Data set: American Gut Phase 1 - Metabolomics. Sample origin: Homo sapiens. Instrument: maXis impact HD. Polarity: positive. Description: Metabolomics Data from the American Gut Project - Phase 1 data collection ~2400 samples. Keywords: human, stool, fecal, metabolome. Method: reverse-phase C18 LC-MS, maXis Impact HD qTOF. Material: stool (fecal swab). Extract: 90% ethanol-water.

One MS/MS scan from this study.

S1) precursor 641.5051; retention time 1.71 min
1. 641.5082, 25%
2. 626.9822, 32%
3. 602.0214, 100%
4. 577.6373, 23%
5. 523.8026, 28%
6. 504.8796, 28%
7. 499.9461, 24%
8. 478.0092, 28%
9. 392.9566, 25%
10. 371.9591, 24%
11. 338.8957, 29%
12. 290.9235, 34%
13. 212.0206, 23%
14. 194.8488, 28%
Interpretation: Likely inorganic or metal-containing ion.
